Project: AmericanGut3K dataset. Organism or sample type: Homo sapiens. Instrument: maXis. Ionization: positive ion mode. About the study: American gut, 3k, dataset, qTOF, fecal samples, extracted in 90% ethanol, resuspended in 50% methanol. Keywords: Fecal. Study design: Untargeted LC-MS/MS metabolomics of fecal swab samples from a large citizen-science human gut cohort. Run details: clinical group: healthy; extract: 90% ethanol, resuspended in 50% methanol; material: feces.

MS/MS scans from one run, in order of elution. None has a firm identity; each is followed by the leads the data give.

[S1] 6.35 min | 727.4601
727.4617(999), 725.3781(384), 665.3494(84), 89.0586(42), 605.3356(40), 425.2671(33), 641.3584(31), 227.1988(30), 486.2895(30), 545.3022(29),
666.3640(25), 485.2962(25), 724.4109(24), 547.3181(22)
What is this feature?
Composition C37H68NaO12+; not identified further. Another ion of the same compound would help confirm this.

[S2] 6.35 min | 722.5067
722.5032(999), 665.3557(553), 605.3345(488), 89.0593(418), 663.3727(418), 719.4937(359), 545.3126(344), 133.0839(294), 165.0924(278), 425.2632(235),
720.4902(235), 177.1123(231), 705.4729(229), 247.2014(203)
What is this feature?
Tentative composition C37H72NO12+. Much of the strong signal is not assigned to this ion.

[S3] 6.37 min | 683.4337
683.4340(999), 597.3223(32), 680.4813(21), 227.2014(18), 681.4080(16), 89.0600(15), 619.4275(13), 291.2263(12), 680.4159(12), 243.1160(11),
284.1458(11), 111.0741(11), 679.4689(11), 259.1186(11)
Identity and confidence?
Composition C35H64NaO11+; not identified further. Another ion of the same compound would help confirm this.

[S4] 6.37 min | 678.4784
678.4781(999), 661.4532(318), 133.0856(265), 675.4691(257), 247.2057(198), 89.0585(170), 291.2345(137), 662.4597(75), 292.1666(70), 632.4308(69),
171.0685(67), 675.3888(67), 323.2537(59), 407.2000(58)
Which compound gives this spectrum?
Tentative composition C35H68NO11+.

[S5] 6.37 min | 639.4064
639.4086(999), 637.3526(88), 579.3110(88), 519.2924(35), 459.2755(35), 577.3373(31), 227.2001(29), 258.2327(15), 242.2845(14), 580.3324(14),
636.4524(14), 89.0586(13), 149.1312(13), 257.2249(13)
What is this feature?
Tentative composition C33H60NaO10+. A better scan would help confirm this.

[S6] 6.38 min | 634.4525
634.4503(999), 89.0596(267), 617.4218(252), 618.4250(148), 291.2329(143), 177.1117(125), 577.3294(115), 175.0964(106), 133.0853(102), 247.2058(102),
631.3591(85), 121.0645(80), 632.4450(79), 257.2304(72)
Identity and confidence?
Tentative composition C33H64NO10+. Confidence 0.90.
Annotated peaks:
- m/z 617.4218 C33H61O10+ loss of NH3
- m/z 291.2329 C19H31O2+
- m/z 247.2058 C17H27O+
- m/z 177.1117 C8H17O4+
- m/z 175.0964 C8H15O4+
- m/z 133.0853 C6H13O3+
- m/z 121.0645 C8H9O+
- m/z 89.0596 C4H9O2+

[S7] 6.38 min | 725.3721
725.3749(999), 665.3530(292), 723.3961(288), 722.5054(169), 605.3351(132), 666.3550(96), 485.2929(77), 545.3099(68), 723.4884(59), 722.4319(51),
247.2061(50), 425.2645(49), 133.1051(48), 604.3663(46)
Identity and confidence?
Tentative composition C35H58NaO14+.

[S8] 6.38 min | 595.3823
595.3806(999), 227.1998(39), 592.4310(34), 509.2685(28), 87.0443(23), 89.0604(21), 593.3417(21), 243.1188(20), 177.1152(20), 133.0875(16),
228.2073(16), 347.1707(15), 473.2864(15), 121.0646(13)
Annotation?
Tentative composition C31H56NaO9+. A better scan would help confirm this.

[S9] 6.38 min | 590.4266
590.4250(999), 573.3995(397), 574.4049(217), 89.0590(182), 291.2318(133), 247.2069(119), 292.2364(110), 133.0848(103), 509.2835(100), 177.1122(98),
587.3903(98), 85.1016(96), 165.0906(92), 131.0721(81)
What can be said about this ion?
Tentative composition C31H60NO9+. Confidence 0.79.
Annotated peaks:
- m/z 590.4250 precursor
- m/z 573.3995 C31H57O9+ loss of NH3
- m/z 291.2318 C19H31O2+
- m/z 165.0906 C10H13O2+
- m/z 85.1016 C6H13+

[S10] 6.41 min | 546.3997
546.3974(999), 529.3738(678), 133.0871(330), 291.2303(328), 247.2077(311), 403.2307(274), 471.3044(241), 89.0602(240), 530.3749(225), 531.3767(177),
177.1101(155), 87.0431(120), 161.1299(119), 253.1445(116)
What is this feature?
Composition C29H56NO8+; not identified further. A better scan would help confirm this.

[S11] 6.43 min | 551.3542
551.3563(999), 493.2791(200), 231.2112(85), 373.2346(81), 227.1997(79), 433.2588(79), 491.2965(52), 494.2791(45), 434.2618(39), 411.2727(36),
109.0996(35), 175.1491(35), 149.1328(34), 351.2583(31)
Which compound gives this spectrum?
Tentative composition C29H52NaO8+. Another ion of the same compound would help confirm this. Confidence 0.84.
Annotated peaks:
- m/z 551.3563 precursor
- m/z 493.2791 C25H42NaO8+ loss of C4H10
- m/z 491.2965 C26H44NaO7+ loss of C3H8O
- m/z 373.2346 C21H34NaO4+
- m/z 231.2112 C17H27+
- m/z 227.1997 C14H27O2+
- m/z 149.1328 C11H17+

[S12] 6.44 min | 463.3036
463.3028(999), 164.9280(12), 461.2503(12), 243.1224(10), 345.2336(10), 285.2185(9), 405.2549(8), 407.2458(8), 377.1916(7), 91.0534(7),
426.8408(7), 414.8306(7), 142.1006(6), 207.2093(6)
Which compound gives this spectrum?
Composition C25H44NaO6+; not identified further. Another ion of the same compound would help confirm this.

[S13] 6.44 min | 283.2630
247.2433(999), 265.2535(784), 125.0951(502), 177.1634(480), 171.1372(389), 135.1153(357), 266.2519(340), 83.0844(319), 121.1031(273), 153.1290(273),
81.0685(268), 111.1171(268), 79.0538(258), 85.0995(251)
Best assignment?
Composition C18H35O2+; not identified further. A better scan would help confirm this.

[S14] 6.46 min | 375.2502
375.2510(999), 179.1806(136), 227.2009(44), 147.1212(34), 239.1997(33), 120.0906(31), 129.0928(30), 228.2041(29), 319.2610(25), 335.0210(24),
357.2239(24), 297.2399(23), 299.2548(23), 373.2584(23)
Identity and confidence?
Tentative composition C21H36NaO4+. A better scan would help confirm this.

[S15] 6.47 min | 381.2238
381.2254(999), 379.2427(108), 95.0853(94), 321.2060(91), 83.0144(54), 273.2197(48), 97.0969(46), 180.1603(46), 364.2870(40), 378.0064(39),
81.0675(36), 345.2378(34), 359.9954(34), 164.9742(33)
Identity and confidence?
Composition C19H34NaO6+; not identified further. A better scan would help confirm this.

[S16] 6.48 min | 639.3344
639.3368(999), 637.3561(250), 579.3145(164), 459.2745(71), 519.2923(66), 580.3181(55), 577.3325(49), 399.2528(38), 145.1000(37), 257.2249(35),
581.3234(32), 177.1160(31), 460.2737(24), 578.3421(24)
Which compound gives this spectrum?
Tentative composition C31H52NaO12+. A better scan would help confirm this.

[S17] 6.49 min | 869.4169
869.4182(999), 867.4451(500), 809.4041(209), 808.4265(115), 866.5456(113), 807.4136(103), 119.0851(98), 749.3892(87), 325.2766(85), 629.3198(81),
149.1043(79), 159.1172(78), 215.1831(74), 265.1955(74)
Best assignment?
Small ions: 159.1172 C12H15+, 119.0851 C9H11+. No confident formula. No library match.

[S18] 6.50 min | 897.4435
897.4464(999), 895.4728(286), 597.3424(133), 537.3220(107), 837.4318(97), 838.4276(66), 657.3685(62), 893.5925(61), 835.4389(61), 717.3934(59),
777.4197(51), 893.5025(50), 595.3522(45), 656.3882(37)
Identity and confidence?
Tentative composition C43H70NaO18+. A better scan would help confirm this. Confidence 0.71.
Annotated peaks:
- m/z 897.4464 precursor
- m/z 835.4389 C42H68NaO15+ loss of CH2O3
- m/z 777.4197 C36H66NaO16+
- m/z 656.3882 C36H57NaO9+•
- m/z 537.3220 C24H50NaO11+

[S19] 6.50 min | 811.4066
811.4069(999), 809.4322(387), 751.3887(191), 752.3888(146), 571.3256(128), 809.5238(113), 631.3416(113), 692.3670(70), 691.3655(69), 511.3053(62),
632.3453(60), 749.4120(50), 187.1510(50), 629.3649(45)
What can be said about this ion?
Tentative composition C39H64NaO16+. A better scan would help confirm this.

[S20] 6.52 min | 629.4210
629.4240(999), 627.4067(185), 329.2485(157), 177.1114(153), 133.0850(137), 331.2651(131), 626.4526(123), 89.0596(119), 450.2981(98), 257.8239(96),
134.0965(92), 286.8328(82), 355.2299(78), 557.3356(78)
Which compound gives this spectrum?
Tentative composition C34H61O10+. A better scan would help confirm this.

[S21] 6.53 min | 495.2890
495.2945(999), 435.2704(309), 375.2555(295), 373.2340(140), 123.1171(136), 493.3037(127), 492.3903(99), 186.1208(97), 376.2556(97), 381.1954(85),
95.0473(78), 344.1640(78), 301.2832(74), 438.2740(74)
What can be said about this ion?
Tentative composition C25H44NaO8+. A better scan would help confirm this.

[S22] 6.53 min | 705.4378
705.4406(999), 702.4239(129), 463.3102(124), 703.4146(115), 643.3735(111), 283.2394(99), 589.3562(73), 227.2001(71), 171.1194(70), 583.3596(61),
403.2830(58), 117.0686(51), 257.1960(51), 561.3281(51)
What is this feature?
Tentative composition C36H65O13+. A better scan would help confirm this.

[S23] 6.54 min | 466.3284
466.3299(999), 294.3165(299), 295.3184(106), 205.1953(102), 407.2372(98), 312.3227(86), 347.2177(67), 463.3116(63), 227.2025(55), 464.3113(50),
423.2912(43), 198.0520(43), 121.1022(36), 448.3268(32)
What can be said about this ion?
Composition C23H49NO6P+; not identified further.

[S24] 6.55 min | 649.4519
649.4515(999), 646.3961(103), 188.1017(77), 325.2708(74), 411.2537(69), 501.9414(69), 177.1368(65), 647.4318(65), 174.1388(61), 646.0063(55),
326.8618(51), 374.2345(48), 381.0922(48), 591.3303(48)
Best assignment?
Tentative composition C32H66NaO11+. A better scan would help confirm this.

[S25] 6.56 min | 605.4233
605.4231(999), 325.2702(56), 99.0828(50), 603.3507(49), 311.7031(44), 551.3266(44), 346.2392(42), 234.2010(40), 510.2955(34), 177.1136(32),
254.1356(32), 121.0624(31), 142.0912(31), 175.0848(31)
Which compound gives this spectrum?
Tentative composition C30H62NaO10+. A better scan would help confirm this.

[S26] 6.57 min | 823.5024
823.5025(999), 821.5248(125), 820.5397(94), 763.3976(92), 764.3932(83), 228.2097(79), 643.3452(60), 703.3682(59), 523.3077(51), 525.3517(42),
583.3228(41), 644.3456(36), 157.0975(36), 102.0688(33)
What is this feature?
Tentative composition C39H76NaO16+. Another ion of the same compound would help confirm this.

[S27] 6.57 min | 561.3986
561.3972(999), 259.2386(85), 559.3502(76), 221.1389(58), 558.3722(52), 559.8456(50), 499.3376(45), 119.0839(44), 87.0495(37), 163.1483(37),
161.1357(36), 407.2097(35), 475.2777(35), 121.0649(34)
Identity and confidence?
Tentative composition C28H58NaO9+. A better scan would help confirm this.

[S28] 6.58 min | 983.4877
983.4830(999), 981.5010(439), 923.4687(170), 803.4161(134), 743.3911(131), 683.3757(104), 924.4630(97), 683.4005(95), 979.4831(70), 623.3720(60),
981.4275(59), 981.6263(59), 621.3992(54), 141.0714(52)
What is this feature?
Tentative composition C47H76NaO20+. A better scan would help confirm this. Confidence 0.81.
Annotated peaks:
- m/z 983.4830 precursor
- m/z 924.4630 C45H73NaO18+•
- m/z 803.4161 C41H64NaO14+
- m/z 743.3911 C30H63O20+
- m/z 683.3757 C37H56NaO10+
- m/z 623.3720 C32H56NaO10+

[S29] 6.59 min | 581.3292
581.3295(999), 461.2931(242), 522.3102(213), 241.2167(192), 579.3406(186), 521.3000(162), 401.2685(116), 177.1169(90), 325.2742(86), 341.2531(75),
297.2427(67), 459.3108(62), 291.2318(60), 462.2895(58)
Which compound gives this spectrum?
Tentative composition C31H49O10+. A better scan would help confirm this.
